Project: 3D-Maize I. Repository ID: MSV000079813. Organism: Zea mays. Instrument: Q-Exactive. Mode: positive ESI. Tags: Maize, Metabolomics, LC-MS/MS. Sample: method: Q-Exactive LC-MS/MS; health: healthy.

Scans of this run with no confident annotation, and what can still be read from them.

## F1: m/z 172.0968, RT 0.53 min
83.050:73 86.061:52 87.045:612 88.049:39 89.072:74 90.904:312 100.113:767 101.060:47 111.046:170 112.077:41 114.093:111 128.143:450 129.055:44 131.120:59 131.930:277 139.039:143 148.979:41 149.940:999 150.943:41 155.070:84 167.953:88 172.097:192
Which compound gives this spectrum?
Ion formula C8H14NO3+; adduct and structure open. This scan alone may not settle the call. Some main peaks are unassigned, so the spectrum may be mixed.

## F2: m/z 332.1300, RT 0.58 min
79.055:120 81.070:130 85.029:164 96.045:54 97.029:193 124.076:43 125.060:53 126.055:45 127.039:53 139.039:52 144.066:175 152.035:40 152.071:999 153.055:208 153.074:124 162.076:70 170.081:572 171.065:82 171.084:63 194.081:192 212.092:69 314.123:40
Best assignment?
Low-mass fragments fit 144.066 C6H10NO3+, 97.029 C5H5O2+, 96.045 C5H6NO+, 85.029 C4H5O2+, 81.070 C6H9+, 79.055 C6H7+. Tentative formulas, best first: C12H23NNaO8+ (92% of fragment height). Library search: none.

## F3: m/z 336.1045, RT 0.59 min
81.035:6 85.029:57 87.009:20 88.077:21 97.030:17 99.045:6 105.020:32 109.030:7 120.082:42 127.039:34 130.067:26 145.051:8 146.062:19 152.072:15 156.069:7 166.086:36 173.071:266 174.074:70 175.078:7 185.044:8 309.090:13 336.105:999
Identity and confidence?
Low-mass fragments fit 127.039 C6H7O3+, 85.029 C4H5O2+. Formula: undetermined. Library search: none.

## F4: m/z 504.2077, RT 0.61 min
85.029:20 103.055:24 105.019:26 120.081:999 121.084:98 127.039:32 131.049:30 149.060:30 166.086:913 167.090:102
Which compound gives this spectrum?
Tentative composition C22H34NO12+.
Fragment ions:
- 166.086: C9H12NO2+
- 120.081: C8H10N+

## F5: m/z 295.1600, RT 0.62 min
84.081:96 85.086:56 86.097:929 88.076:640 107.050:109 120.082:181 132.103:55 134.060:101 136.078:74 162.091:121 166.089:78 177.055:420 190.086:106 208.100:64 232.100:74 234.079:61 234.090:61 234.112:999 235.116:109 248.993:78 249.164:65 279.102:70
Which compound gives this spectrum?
Low-mass fragments fit 88.076 C4H10NO+, 86.097 C5H12N+, 84.081 C5H10N+. Formula: undetermined. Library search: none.

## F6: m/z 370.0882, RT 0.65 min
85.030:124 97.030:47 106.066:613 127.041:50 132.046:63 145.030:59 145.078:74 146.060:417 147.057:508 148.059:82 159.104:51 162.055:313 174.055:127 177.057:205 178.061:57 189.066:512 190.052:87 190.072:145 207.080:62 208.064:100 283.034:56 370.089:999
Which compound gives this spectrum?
Low-mass fragments fit 106.066 C7H8N+. Formula: undetermined. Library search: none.

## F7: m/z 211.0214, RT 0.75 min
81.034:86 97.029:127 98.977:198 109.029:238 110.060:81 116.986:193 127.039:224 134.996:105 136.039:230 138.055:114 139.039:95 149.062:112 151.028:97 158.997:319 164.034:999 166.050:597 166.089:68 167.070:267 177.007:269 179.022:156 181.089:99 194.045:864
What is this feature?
Ion formula C7H8NaO6+; adduct and structure open. Another ion of the same compound would help confirm this. Some main peaks are unassigned, so the spectrum may be mixed.

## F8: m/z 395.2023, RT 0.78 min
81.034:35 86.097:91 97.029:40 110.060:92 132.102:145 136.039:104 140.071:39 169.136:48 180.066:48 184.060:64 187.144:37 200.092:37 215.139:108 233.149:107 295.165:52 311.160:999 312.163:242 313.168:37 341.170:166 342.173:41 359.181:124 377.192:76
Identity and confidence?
Likely formula C16H30N2O9 ([M+H]+, ion C16H31N2O9+).
Fragment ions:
- 377.192: C16H29N2O8+
- 359.181: C16H27N2O7+
- 341.170: C16H25N2O6+
- 311.160: C15H23N2O5+
- 295.165: C15H23N2O4+
- 233.149: C10H21N2O4+
- 215.139: C10H19N2O3+
- 184.060: C8H10NO4+
- 180.066: C9H10NO3+
- 136.039: C7H6NO2+
- 132.102: C6H14NO2+
- 110.060: C6H8NO+
- 97.029: C5H5O2+
- 86.097: C5H12N+

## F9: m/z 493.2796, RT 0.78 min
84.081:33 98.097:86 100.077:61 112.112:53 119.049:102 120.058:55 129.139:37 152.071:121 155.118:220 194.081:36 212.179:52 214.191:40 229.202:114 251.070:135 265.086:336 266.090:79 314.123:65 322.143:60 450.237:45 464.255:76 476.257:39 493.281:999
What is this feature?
[M+H]+ of C28H36N4O4; a weak lead is O=C1CC2NCCCNCCCCN(CCCN1)C(=O)C1c3c(cccc32)OC1c1ccc(O)cc1 or something close to it.
Structure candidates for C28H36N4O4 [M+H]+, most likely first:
- O=C1C2c3cc(ccc3OC2c2ccc(O)cc2)C2CC(O)=NCCCN1CCCCNCCCN2, p=27%
- O=C1CC2NCCCNCCCCN(CCCN1)C(=O)C=Cc1ccc(O)c(c1)Oc1ccc2cc1, p=15%
- O=C1CC2NCCCNCCCCN(CCCN1)C(=O)C1c3c(cccc32)OC1c1ccc(O)cc1, p=14%
- none of these, p=44%
Fragment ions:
- 493.281: C28H37N4O4+ precursor
- 476.257: C28H34N3O4+
- 464.255: C27H34N3O4+
- 265.086: C17H13O3+
- 251.070: C16H11O3+
- 229.202: C11H25N4O+
- 214.191: C11H24N3O+
- 194.081: C10H12NO3+
- 155.118: C8H15N2O+
- 152.071: C8H10NO2+
- 129.139: C7H17N2+
- 120.058: C8H8O+•
- 119.049: C8H7O+
- 112.112: C7H14N+
- 98.097: C6H12N+
- 84.081: C5H10N+

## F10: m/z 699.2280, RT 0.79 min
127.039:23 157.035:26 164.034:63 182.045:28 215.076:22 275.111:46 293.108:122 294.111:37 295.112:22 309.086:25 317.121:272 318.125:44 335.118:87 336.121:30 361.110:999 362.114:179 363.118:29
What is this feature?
Likely formula C13H22O10 ([2M+Na]+, ion C26H44NaO20+). Another ion of the same compound would help confirm this.
Fragment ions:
- 361.110: C13H22NaO10+
- 335.118: C10H23O12+
- 317.121: C12H22NaO8+
- 275.111: C10H20NaO7+

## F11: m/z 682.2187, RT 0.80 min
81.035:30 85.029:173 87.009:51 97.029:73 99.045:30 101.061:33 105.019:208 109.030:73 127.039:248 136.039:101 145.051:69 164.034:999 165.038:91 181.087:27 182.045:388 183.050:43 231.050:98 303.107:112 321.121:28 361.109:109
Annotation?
Low-mass fragments fit 105.019 C3H5O4+, 97.029 C5H5O2+, 85.029 C4H5O2+. Formula: undetermined. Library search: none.

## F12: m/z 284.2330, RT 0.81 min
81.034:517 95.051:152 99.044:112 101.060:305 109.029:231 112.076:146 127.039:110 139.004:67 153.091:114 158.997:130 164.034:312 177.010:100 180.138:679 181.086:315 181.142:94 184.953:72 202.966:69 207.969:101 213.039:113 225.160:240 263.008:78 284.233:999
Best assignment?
Neutral losses: C3H9N to 225.160. Low-mass fragments fit 101.060 C5H9O2+, 99.044 C5H7O2+, 81.034 C5H5O+. Formula: undetermined. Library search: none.

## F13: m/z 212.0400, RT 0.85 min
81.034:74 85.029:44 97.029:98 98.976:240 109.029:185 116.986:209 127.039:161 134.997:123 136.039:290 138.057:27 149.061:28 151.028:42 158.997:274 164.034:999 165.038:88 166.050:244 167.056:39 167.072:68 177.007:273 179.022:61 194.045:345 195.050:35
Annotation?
Low-mass fragments fit 97.029 C5H5O2+, 81.034 C5H5O+. Formula: undetermined. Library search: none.

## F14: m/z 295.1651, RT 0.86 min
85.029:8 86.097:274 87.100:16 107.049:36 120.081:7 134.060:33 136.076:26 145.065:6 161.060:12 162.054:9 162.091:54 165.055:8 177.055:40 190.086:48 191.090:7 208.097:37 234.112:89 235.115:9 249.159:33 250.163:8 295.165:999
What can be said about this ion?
[M+H]+ of C15H22N2O4; a weak lead is Ile-Tyr, CCC(C)C(N)C(=O)NC(Cc1ccc(O)cc1)C(=O)O or something close to it.
Structure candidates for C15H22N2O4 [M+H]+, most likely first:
- H-Leu-Tyr-OH, CC(C)CC(N)C(=O)NC(Cc1ccc(O)cc1)C(=O)O, p=15%
- Ile-Tyr, CCC(C)C(N)C(=O)NC(Cc1ccc(O)cc1)C(=O)O, p=5%
- none of these, p=80%
Fragment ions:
- 295.165: C15H23N2O4+ precursor
- 249.159: C14H21N2O2+
- 234.112: C13H16NO3+
- 208.097: C11H14NO3+
- 190.086: C11H12NO2+
- 177.055: C10H9O3+
- 162.091: C10H12NO+
- 161.060: C10H9O2+
- 136.076: C8H10NO+
- 134.060: C8H8NO+
- 107.049: C7H7O+
- 86.097: C5H12N+

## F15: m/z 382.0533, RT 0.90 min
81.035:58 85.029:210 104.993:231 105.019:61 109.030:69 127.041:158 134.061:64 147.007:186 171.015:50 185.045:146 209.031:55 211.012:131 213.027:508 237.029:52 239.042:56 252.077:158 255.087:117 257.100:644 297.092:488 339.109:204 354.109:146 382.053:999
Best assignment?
Low-mass fragments fit 105.019 C3H5O4+, 85.029 C4H5O2+. Formula: undetermined. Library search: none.

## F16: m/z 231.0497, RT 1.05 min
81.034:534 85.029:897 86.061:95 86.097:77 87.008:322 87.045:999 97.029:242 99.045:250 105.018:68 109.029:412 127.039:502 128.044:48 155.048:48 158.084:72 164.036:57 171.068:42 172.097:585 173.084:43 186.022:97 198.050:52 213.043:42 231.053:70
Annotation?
Tentative composition C9H11O7+.
Fragment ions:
- 231.053: C9H11O7+ precursor
- 127.039: C6H7O3+
- 109.029: C6H5O2+
- 105.018: C3H5O4+
- 99.045: C5H7O2+
- 97.029: C5H5O2+
- 87.045: C4H7O2+
- 87.008: C3H3O3+
- 85.029: C4H5O2+
- 81.034: C5H5O+

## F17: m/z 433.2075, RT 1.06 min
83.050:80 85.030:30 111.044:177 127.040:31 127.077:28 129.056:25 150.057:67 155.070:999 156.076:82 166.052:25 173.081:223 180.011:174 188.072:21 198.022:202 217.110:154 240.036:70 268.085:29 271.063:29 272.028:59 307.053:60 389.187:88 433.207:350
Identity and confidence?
Tentatively 1,4,7,14,17,20-hexaoxacyclohexacosane-8,13,21,26-tetrone, O=C1CCCCC(=O)OCCOCCOC(=O)CCCCC(=O)OCCOCCO1 (C20H32O10, [M+H]+). This scan alone may not settle the call.
Structure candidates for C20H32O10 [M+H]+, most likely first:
- 1,4,7,14,17,20-hexaoxacyclohexacosane-8,13,21,26-tetrone, O=C1CCCCC(=O)OCCOCCOC(=O)CCCCC(=O)OCCOCCO1, p=58%
- none of these, p=42%
Fragment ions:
- 433.207: C20H33O10+ precursor
- 173.081: C8H13O4+
- 155.070: C8H11O3+
- 111.044: C6H7O2+

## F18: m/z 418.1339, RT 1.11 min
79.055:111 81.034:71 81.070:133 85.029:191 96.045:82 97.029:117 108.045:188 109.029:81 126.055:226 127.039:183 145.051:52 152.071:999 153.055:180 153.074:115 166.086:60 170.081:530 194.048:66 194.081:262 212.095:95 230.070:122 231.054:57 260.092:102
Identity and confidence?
Likely formula C17H23NO11 ([M+H]+, ion C17H24NO11+).
Fragment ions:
- 260.092: C14H14NO4+
- 194.081: C10H12NO3+
- 170.081: C8H12NO3+
- 166.086: C9H12NO2+
- 153.055: C8H9O3+
- 152.071: C8H10NO2+
- 127.039: C6H7O3+
- 126.055: C6H8NO2+
- 109.029: C6H5O2+
- 108.045: C6H6NO+
- 97.029: C5H5O2+
- 96.045: C5H6NO+
- 85.029: C4H5O2+
- 81.070: C6H9+
- 81.034: C5H5O+
- 79.055: C6H7+

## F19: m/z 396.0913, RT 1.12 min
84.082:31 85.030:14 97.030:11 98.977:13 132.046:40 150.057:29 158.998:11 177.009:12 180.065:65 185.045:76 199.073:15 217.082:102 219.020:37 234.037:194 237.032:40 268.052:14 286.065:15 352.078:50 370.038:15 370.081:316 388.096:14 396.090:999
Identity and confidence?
Ion formula C15H19NNaO10+; adduct and structure open. This scan alone may not settle the call.

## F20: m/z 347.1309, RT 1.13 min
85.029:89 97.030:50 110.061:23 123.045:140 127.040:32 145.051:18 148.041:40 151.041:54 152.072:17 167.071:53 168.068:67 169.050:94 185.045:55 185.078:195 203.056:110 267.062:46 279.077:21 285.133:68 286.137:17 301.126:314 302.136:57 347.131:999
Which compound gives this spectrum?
Tentative composition C13H24NaO9+.
Fragment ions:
- 347.131: C13H24NaO9+ precursor
- 301.126: C12H22NaO7+
- 285.133: C12H22NaO6+
- 203.056: C8H11O6+
- 185.078: C7H14NaO4+
- 185.045: C8H9O5+
- 169.050: C8H9O4+
- 167.071: C9H11O3+
- 127.040: C6H7O3+
- 123.045: C7H7O2+
- 85.029: C4H5O2+

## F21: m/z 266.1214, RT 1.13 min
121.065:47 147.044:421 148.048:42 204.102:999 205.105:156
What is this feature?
Likely formula C14H20NO2S ([M]+, ion C14H20NO2S+).
Structure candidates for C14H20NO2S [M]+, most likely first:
- C[S+](C)CCCNC(=O)C=Cc1ccc(O)cc1 (in silico), p=24%
- none of these, p=76%
Fragment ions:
- 204.102: C12H14NO2+
- 147.044: C9H7O2+
- 121.065: C8H9O+

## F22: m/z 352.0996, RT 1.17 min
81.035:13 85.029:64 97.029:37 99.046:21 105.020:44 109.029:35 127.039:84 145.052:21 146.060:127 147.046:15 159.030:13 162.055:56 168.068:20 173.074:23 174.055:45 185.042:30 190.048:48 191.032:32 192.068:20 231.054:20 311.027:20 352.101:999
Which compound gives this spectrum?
Likely formula C14H19NO8 ([M+Na]+, ion C14H19NNaO8+). This scan alone may not settle the call.
Structure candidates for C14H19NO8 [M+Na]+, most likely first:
- Lithospermoside, N#CC=C1C=CC(O)C(O)C1OC1OC(CO)C(O)C(O)C1O, p=10%
- none of these, p=90%
Fragment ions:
- 352.101: C14H19NNaO8+ precursor
- 231.054: C12H9NO4+•
- 191.032: C8H8NaO4+
- 190.048: C8H9NNaO3+
- 185.042: C6H10NaO5+
- 174.055: C10H8NO2+
- 162.055: C9H8NO2+
- 159.030: C7H6NNaO2+•
- 146.060: C9H8NO+
- 145.052: C9H7NO+•
- 127.039: C6H7O3+
- 109.029: C6H5O2+
- 97.029: C5H5O2+
- 85.029: C4H5O2+
- 81.035: C5H5O+
